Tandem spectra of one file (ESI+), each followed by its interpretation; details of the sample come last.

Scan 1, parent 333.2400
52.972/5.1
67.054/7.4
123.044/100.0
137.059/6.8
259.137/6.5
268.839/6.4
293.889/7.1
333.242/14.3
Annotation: Ion formula probably C19H34NaO3+. This ion alone may not settle the call. RT 5.4 min.
Assigned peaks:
- 67.054 C5H7+
- 123.044 C7H7O2+
- 333.242 C19H34NaO3+ (precursor)

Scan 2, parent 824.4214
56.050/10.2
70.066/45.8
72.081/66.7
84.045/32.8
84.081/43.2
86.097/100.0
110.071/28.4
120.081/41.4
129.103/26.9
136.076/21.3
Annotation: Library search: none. No formula scored well. Small ions: 136.076 C8H10NO+, 120.081 C8H10N+, 110.071 C5H8N3+, 86.097 C5H12N+, 84.081 C5H10N+, 84.045 C4H6NO+, 72.081 C4H10N+, 70.066 C4H8N+, 56.050 C3H6N+. Possible markers: 136.076 (tyrosine immonium), 120.081 (phenylalanine immonium), 110.071 (histidine immonium). RT 5.6 min.

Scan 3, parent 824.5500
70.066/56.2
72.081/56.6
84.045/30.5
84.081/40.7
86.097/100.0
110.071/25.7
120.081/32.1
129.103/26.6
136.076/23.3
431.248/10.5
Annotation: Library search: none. No formula scored well. Small ions: 136.076 C8H10NO+, 120.081 C8H10N+, 110.071 C5H8N3+, 86.097 C5H12N+, 84.081 C5H10N+, 84.045 C4H6NO+, 72.081 C4H10N+, 70.066 C4H8N+. Possible markers: 136.076 (tyrosine immonium), 120.081 (phenylalanine immonium), 110.071 (histidine immonium). RT 5.8 min.

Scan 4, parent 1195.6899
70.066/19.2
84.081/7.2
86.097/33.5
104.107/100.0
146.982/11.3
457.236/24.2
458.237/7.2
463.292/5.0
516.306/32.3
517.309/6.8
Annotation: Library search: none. No formula scored well. Small ions: 104.107 C5H14NO+, 86.097 C5H12N+, 84.081 C5H10N+, 70.066 C4H8N+. Possible markers: 104.107 (choline), 86.097 (leucine or isoleucine immonium), 70.066 (proline immonium). RT 5.9 min.

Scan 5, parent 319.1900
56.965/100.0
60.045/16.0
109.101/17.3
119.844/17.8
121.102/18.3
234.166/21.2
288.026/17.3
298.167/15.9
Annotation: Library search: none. No formula scored well. Small ions: 121.102 C9H13+, 109.101 C8H13+, 60.045 C2H6NO+. RT 5.9 min.

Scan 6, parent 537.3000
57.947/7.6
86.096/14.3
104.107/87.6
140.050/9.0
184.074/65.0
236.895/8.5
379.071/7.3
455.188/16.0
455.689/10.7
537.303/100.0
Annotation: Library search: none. Candidate ion formulas, none certain: C28H45N2O6S+ 0.16. Small ions: 104.107 C5H14NO+, 86.096 C5H12N+. Possible markers: 104.107 (choline). RT 6.0 min.

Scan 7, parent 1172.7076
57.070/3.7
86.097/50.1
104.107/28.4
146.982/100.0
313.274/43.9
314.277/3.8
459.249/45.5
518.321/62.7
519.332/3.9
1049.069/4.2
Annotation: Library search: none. No formula scored well. Small ions: 104.107 C5H14NO+, 86.097 C5H12N+. Possible markers: 104.107 (choline), 86.097 (leucine or isoleucine immonium). RT 6.1 min.

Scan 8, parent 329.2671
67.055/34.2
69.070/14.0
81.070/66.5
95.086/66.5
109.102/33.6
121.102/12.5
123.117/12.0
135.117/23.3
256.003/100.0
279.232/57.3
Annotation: The ion is C19H37O4+. RT 6.2 min.
Assigned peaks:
- 67.055 C5H7+
- 69.070 C5H9+
- 81.070 C6H9+
- 95.086 C7H11+
- 109.102 C8H13+
- 121.102 C9H13+
- 123.117 C9H15+
- 135.117 C10H15+
- 279.232 C18H31O2+

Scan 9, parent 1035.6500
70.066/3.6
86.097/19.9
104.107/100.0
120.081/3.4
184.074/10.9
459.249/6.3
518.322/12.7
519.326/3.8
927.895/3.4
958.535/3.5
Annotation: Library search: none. No formula scored well. Small ions: 104.107 C5H14NO+, 86.097 C5H12N+. Possible markers: 104.107 (choline). RT 6.3 min.

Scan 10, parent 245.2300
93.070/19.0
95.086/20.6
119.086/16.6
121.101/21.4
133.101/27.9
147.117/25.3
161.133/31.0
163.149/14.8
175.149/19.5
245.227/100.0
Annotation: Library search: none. No formula scored well. RT 6.4 min.

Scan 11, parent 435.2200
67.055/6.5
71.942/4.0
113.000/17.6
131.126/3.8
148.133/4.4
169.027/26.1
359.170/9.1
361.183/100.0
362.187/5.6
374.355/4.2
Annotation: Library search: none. Candidate ion formulas, none certain: C18H36NaO10+ 0.47. Small ions: 67.055 C5H7+. RT 7.6 min.

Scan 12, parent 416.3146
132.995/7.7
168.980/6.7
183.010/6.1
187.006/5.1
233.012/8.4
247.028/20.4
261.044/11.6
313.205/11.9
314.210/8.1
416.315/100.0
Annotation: The ion is C24H43NNaO3+. This ion alone may not settle the call. RT 7.9 min.

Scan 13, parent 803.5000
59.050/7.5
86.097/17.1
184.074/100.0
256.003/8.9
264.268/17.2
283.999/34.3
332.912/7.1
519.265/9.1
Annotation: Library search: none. No formula scored well. Small ions: 86.097 C5H12N+, 59.050 C3H7O+. RT 8.8 min.

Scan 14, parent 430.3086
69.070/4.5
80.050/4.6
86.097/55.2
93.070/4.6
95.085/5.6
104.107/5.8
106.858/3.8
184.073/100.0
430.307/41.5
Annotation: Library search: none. Candidate ion formulas, none certain: C23H45NO4P+ 0.54. If right, neutral C23H44NO4P, [M+H]+. If C23H45NO4P+: assigned ions: 184.073 C5H15NO4P+, 104.107 C5H14NO+, 95.085 C7H11+, 93.070 C7H9+, 86.097 C5H12N+, 80.050 C5H6N+, 69.070 C5H9+. RT 8.8 min.

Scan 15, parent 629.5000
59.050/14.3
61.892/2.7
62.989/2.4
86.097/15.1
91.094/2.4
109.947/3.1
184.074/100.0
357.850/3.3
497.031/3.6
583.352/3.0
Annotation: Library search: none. No formula scored well. Small ions: 86.097 C5H12N+, 59.050 C3H7O+. RT 8.9 min.

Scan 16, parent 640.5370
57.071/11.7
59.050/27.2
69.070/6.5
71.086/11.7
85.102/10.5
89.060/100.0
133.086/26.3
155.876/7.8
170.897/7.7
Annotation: [M+NH4]+ of C34H70O9; a weak lead is CCCCCCCCCCCCCCCCCCOCCOCCOCCOCCOCCOCCOCCOCCO or something close to it. Class: Organooxygen compounds. RT 9.2 min.
Assigned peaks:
- 57.071 C4H9+
- 59.050 C3H7O+
- 69.070 C5H9+
- 71.086 C5H11+
- 85.102 C6H13+
Chance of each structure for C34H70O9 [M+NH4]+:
- CCCCCCCCCCCCCCCCCCOCCOCCOCCOCCOCCOCCOCCOCCO (59%)
- other (41%)

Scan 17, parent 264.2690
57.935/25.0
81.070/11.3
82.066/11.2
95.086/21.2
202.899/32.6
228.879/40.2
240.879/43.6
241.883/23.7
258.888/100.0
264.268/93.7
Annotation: The ion is C18H34N+. May be an in-source fragment. Some main peaks are unassigned, so the spectrum may be mixed. RT 11.8 min.

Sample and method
Sample origin: Mus musculus
Acquired on: Q Exactive
Study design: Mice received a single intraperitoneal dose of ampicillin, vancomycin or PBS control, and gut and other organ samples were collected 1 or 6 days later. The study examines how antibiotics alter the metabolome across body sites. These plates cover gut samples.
Material: jejunum
Method: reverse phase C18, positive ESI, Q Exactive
Extract: methanol-water (1:1)
Dataset: ABX 3D Mouse Plates 1-16
